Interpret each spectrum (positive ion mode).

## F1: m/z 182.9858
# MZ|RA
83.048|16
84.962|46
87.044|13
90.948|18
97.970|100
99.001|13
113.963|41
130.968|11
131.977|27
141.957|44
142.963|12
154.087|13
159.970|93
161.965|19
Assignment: Likely inorganic or metal-containing ion. Confidence 0.65. Retention time: 2.3 min.

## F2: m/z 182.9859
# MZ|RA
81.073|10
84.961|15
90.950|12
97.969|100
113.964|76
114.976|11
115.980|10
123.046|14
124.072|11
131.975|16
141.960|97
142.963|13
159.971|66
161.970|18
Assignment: Likely inorganic or metal-containing ion. Confidence 0.80. Retention time: 2.3 min.

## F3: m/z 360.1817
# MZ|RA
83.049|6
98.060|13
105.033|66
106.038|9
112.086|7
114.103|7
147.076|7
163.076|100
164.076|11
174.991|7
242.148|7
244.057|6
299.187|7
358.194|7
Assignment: The ion is C20H26NO5+. Confidence 0.99. Retention time: 2.3 min.
Assigned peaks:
- 83.049: C5H7O+
- 98.060: C5H8NO+
- 105.033: C7H5O+
- 163.076: C10H11O2+
Candidates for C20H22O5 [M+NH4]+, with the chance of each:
- Di(propylene glycol) dibenzoate, CC(COCC(C)OC(=O)c1ccccc1)OC(=O)c1ccccc1 0.30
- 3-(2-benzoyloxypropoxy)propyl benzoate, CC(COCCCOC(=O)c1ccccc1)OC(=O)c1ccccc1 0.15
- 2-(2-benzoyloxypropoxy)propyl benzoate, CC(COC(=O)c1ccccc1)OCC(C)OC(=O)c1ccccc1 0.06
- not listed 0.49

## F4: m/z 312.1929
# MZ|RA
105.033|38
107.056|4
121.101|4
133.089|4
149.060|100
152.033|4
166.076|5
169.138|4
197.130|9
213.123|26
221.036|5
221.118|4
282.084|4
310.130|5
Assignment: Likely Val-pro-pro, CC(C)C(N)C(=O)N1CCCC1C(=O)N1CCCC1C(=O)O or a close isomer (C15H25N3O4, [M+H]+). Confidence 0.75. Retention time: 2.3 min.
Assigned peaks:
- 105.033: C5H3N3+•
- 149.060: C9H9O2+
- 213.123: C10H17N2O3+ (loss of C5H9NO)
Candidates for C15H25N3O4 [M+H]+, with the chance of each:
- Val-pro-pro, CC(C)C(N)C(=O)N1CCCC1C(=O)N1CCCC1C(=O)O 0.75
- not listed 0.25

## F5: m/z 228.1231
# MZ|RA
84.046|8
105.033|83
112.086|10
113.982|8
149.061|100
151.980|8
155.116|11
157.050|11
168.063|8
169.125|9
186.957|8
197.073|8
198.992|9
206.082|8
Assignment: Tentative composition C11H18NO4+. Confidence 0.59. Retention time: 2.3 min.
Assigned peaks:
- 105.033: C7H5O+
- 113.982: C3NO4+
- 149.061: C9H9O2+ (loss of C2H9NO2)
- 157.050: C7H9O4+ (loss of C4H9N)
Candidates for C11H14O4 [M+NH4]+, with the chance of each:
- 2-(2-Hydroxyethoxy)ethyl benzoate, O=C(OCCOCCO)c1ccccc1 0.11
- not listed 0.89

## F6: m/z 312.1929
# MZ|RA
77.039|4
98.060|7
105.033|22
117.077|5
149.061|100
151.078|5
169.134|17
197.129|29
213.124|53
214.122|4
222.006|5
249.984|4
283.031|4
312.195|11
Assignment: Likely Val-pro-pro, CC(C)C(N)C(=O)N1CCCC1C(=O)N1CCCC1C(=O)O or a close isomer (C15H25N3O4, [M+H]+). Likely class: Polypeptides. Confidence 0.79. Retention time: 2.4 min.
Assigned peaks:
- 77.039: C6H5+
- 98.060: C5H8NO+
- 105.033: C5H3N3+•
- 149.061: C9H9O2+
- 169.134: C9H17N2O+
- 197.129: C10H17N2O2+
- 213.124: C10H17N2O3+ (loss of C5H9NO)
- 312.195: C15H26N3O4+ (precursor)
Candidates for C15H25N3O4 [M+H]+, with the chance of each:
- Val-pro-pro, CC(C)C(N)C(=O)N1CCCC1C(=O)N1CCCC1C(=O)O 0.79
- not listed 0.21

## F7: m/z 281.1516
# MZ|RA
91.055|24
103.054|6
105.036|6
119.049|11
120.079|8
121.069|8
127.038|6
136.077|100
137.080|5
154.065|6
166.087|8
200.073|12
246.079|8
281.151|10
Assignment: The ion is C14H21N2O4+. Retention time: 2.4 min.

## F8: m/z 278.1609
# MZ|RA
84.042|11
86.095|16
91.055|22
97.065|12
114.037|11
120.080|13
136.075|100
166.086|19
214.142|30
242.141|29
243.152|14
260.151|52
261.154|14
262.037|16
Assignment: C12H24NO6+; most likely C12H23NO6 as [M+H]+. No structure assigned. This scan alone may not settle the call. Confidence 0.92. Retention time: 2.4 min.
Assigned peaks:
- 91.055: C7H7+
- 97.065: C6H9O+
- 120.080: C8H10N+
- 136.075: C8H10NO+
- 166.086: C9H12NO2+
- 260.151: C12H22NO5+ (loss of H2O)

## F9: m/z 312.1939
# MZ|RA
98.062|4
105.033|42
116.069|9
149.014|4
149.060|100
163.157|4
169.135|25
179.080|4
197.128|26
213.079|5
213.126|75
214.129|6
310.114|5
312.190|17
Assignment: Likely Val-pro-pro, CC(C)C(N)C(=O)N1CCCC1C(=O)N1CCCC1C(=O)O or a close isomer (C15H25N3O4, [M+H]+). Confidence 0.76. Retention time: 2.4 min.
Assigned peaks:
- 105.033: C7H5O+
- 149.060: C9H9O2+
- 169.135: C9H17N2O+
- 197.128: C10H17N2O2+
- 213.126: C13H15N3+•
- 312.190: C15H26N3O4+ (precursor)
Candidates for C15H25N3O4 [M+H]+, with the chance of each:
- Val-pro-pro, CC(C)C(N)C(=O)N1CCCC1C(=O)N1CCCC1C(=O)O 0.76
- not listed 0.24

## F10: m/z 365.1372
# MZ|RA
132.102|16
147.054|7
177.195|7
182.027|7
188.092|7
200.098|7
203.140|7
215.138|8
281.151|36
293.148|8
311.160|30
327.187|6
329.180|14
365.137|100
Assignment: Tentative composition C20H22NaO5+. This scan alone may not settle the call. Retention time: 2.4 min.

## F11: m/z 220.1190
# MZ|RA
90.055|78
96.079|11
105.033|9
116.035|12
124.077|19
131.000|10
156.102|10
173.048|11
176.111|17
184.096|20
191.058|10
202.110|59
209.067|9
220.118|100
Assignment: Tentatively pantothenic acid, CC(C)(CO)C(O)C(=O)NCCC(=O)O (C9H17NO5, [M+H]+). Retention time: 2.4 min.

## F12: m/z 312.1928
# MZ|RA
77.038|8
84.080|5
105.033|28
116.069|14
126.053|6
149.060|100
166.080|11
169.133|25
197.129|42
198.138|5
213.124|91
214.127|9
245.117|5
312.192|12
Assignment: Likely Val-pro-pro, CC(C)C(N)C(=O)N1CCCC1C(=O)N1CCCC1C(=O)O or a close isomer (C15H25N3O4, [M+H]+). Confidence 0.81. Retention time: 2.4 min.
Assigned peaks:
- 77.038: C6H5+
- 149.060: C9H9O2+
- 169.133: C9H17N2O+
- 197.129: C10H17N2O2+
- 213.124: C10H17N2O3+ (loss of C5H9NO)
- 312.192: C15H26N3O4+ (precursor)
Candidates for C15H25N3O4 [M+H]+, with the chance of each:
- Val-pro-pro, CC(C)C(N)C(=O)N1CCCC1C(=O)N1CCCC1C(=O)O 0.81
- not listed 0.19

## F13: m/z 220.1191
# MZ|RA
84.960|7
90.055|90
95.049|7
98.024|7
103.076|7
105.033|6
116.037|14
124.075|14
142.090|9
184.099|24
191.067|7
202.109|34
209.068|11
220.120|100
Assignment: The ion is C9H18NO5+. This scan alone may not settle the call. Retention time: 2.4 min.

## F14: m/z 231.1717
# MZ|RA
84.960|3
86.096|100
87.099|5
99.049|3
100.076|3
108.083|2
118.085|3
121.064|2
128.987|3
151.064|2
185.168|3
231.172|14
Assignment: Likely ValylIsoleucine, CCC(C)C(NC(=O)C(N)C(C)C)C(=O)O or a close isomer (C11H22N2O3, [M+H]+). This scan alone may not settle the call. Confidence 0.72. Retention time: 2.4 min.
Assigned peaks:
- 86.096: C5H12N+
- 231.172: C11H23N2O3+ (precursor)

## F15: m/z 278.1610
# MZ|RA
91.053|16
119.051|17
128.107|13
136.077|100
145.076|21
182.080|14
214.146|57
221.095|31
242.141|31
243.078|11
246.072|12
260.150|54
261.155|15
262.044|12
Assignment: The ion is C12H24NO6+. This scan alone may not settle the call. Retention time: 2.4 min.

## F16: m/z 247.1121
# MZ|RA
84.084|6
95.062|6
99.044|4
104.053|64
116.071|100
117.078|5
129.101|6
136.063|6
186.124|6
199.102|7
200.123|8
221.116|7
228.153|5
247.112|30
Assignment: C10H19N2O3S+; most likely C10H18N2O3S as [M+H]+. No structure assigned. Likely class: Carboxylic acids and derivatives. Confidence 0.83. Retention time: 2.4 min.
Assigned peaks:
- 99.044: C5H7O2+
- 104.053: C4H10NS+
- 116.071: C5H10NO2+
- 247.112: C10H19N2O3S+ (precursor)
Candidates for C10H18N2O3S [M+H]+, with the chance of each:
- Methionylproline, CSCCC(N)C(=O)N1CCCC1C(=O)O 0.38
- not listed 0.62

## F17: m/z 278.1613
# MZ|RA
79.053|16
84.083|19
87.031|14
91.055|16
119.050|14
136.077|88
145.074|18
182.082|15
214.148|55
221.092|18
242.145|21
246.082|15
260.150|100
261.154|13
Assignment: The ion is C12H24NO6+. This scan alone may not settle the call. Some main peaks are unassigned, so the spectrum may be mixed. Retention time: 2.4 min.

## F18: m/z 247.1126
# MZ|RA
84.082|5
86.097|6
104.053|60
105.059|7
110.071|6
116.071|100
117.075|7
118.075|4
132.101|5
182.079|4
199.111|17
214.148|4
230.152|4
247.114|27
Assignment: Likely Methionylproline, CSCCC(N)C(=O)N1CCCC1C(=O)O or a close isomer (C10H18N2O3S, [M+H]+). Confidence 0.72. Retention time: 2.4 min.
Assigned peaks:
- 84.082: C5H10N+
- 86.097: C5H12N+
- 104.053: C4H10NS+
- 116.071: C5H10NO2+
- 132.101: C6H14NO2+
- 247.114: C10H19N2O3S+ (precursor)
Candidates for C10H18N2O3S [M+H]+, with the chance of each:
- Methionylproline, CSCCC(N)C(=O)N1CCCC1C(=O)O 0.72
- not listed 0.28

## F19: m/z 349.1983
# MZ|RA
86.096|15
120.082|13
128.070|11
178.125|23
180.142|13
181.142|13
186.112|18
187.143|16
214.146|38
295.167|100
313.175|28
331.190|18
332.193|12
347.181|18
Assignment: C15H29N2O7+; most likely C15H28N2O7 as [M+H]+. No structure assigned. This scan alone may not settle the call. Confidence 0.80. Retention time: 2.4 min.
Assigned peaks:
- 86.096: C5H12N+
- 120.082: C8H10N+
- 128.070: C6H10NO2+
- 186.112: C9H16NO3+
- 187.143: C9H19N2O2+
- 214.146: C14H18N2+•
- 295.167: C15H23N2O4+ (loss of 3 H2O)
- 313.175: C15H25N2O5+ (loss of 2 H2O)

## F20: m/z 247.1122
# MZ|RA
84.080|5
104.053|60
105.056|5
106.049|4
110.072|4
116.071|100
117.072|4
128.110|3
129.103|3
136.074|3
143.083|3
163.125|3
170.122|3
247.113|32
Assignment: Likely Methionylproline, CSCCC(N)C(=O)N1CCCC1C(=O)O or a close isomer (C10H18N2O3S, [M+H]+). Confidence 0.72. Retention time: 2.5 min.
Assigned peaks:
- 84.080: C5H10N+
- 104.053: C4H10NS+
- 116.071: C5H10NO2+
- 247.113: C10H19N2O3S+ (precursor)
Candidates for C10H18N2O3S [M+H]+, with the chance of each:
- Methionylproline, CSCCC(N)C(=O)N1CCCC1C(=O)O 0.72
- not listed 0.28

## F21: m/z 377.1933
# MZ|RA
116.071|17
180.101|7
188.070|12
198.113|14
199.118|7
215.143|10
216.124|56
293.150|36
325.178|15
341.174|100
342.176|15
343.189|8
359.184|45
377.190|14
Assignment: C16H29N2O8+; most likely C16H28N2O8 as [M+H]+. No structure assigned. Confidence 0.87. Retention time: 2.5 min.
Assigned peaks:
- 116.071: C5H10NO2+
- 198.113: C10H16NO3+
- 215.143: C15H19O+
- 216.124: C10H18NO4+
- 293.150: C15H21N2O4+ (loss of CH8O4)
- 341.174: C16H25N2O6+ (loss of 2 H2O)
- 359.184: C16H27N2O7+ (loss of H2O)
- 377.190: C16H29N2O8+ (precursor)
Candidates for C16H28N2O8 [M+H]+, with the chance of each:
- CC(C)C(NCC(=O)C(O)C(O)C(O)CO)C(=O)N1CCCC1C(=O)O (in silico) 0.09
- CC(C)C(NCC1(O)OC(CO)C(O)C1O)C(=O)N1CCCC1C(=O)O (in silico) 0.05
- not listed 0.86

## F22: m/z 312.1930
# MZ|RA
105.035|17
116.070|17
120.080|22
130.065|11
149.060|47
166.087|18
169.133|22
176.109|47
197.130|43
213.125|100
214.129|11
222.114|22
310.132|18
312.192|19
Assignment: Likely Val-pro-pro, CC(C)C(N)C(=O)N1CCCC1C(=O)N1CCCC1C(=O)O or a close isomer (C15H25N3O4, [M+H]+). Confidence 0.75. Retention time: 2.5 min.
Assigned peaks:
- 130.065: C9H8N+
- 149.060: C9H9O2+
- 166.087: C9H12NO2+
- 169.133: C9H17N2O+
- 197.130: C10H17N2O2+
- 213.125: C10H17N2O3+ (loss of C5H9NO)
- 222.114: C12H16NO3+ (loss of C3H10N2O)
- 312.192: C15H26N3O4+ (precursor)
Candidates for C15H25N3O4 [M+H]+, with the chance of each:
- Val-pro-pro, CC(C)C(N)C(=O)N1CCCC1C(=O)N1CCCC1C(=O)O 0.43
- Pro-Val-Pro, CC(C)C(NC(=O)C1CCCN1)C(=O)N1CCCC1C(=O)O 0.06
- CCCC(N)C(=O)N1CCCC1C(=O)N1CCCC1C(=O)O (in silico) 0.03
- not listed 0.48

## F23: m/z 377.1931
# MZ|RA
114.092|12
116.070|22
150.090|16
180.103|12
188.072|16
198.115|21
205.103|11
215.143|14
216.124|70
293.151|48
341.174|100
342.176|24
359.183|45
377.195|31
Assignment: C16H29N2O8+; most likely C16H28N2O8 as [M+H]+. No structure assigned. Confidence 0.91. Retention time: 2.5 min.
Assigned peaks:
- 114.092: C6H12NO+
- 116.070: C5H10NO2+
- 180.103: C10H14NO2+
- 198.115: C13H14N2+•
- 215.143: C15H19O+
- 216.124: C10H18NO4+
- 293.151: C15H21N2O4+ (loss of CH8O4)
- 359.183: C16H27N2O7+ (loss of H2O)
- 377.195: C16H29N2O8+ (precursor)

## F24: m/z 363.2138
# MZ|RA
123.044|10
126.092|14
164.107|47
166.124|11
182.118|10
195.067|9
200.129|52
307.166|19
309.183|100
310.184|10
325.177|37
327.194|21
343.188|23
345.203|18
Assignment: C16H31N2O7+; most likely C16H30N2O7 as [M+H]+. No structure assigned. Confidence 0.80. Retention time: 2.5 min.
Assigned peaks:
- 123.044: C7H7O2+
- 126.092: C7H12NO+
- 164.107: C10H14NO+
- 166.124: C10H16NO+
- 182.118: C10H16NO2+
- 200.129: C10H18NO3+
- 309.183: C16H25N2O4+ (loss of 3 H2O)
- 327.194: C16H27N2O5+ (loss of 2 H2O)
- 345.203: C16H29N2O6+ (loss of H2O)

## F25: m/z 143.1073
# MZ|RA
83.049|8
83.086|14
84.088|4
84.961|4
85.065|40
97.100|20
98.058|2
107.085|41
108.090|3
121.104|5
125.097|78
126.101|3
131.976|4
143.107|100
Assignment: C8H15O2+; most likely C8H14O2 as [M+H]+. No structure assigned. Confidence 0.78. Retention time: 2.6 min.
Assigned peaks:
- 83.049: C5H7O+ (loss of C3H8O)
- 83.086: C6H11+ (loss of C2H4O2)
- 85.065: C5H9O+ (loss of C3H6O)
- 107.085: C8H11+ (loss of 2 H2O)
- 125.097: C8H13O+ (loss of H2O)
- 143.107: C8H15O2+ (precursor)

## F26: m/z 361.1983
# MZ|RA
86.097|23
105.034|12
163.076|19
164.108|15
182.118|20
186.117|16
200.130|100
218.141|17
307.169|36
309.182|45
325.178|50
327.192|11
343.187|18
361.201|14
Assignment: C16H29N2O7+; most likely C16H28N2O7 as [M+H]+. No structure assigned. Retention time: 2.6 min.

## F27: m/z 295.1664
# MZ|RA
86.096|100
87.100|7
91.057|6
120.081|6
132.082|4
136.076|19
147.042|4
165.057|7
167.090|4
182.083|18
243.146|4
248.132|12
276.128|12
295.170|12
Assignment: C15H23N2O4+; most likely C15H22N2O4 as [M+H]+. No structure assigned. This scan alone may not settle the call. Confidence 0.87. Retention time: 2.6 min.
Assigned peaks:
- 86.096: C5H12N+
- 120.081: C8H10N+
- 136.076: C8H10NO+
- 182.083: C9H12NO3+
Candidates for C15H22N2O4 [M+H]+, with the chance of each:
- H-Leu-Tyr-OH, CC(C)CC(N)C(=O)NC(Cc1ccc(O)cc1)C(=O)O 0.32
- Ile-Tyr, CCC(C)C(N)C(=O)NC(Cc1ccc(O)cc1)C(=O)O 0.09
- not listed 0.59

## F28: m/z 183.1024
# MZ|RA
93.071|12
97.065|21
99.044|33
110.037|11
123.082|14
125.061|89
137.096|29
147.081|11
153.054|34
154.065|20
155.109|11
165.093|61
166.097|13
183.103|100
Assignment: The ion is C10H15O3+. This scan alone may not settle the call. Retention time: 2.7 min.

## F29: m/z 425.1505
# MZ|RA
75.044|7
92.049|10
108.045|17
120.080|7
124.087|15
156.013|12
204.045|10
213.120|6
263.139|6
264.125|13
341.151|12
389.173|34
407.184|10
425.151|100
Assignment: C18H25N4O6S+; most likely C18H24N4O6S as [M+H]+. No structure assigned. Confidence 0.79. Retention time: 2.7 min.
Assigned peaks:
- 75.044: C3H7O2+
- 92.049: C6H6N+
- 108.045: C6H6NO+
- 120.080: C8H10N+
- 124.087: C6H10N3+
- 156.013: C6H6NO2S+
- 213.120: C5H17N4O5+
- 263.139: C14H19N2O3+
- 264.125: C14H18NO4+
- 425.151: C18H25N4O6S+ (precursor)
Candidates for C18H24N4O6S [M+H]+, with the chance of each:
- Cc1cc(C)nc(NS(=O)(=O)c2ccc(NC3OC(C)C(O)C(O)C3O)cc2)n1 (in silico) 0.13
- not listed 0.87

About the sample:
Organism: Homo sapiens
Mass spectrometer: maXis
Study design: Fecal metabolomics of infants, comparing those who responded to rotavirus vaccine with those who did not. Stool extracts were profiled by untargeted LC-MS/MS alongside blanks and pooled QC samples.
Extract: 90% ethanol
Treatment: antibiotic use: <1 month
Material: stool
Clinical group: rotavirus vaccine non-responder
Cesarean delivery: No
Title: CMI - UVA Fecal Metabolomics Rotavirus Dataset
Keywords: CMI, GNPS, Fecal, Metabolomics
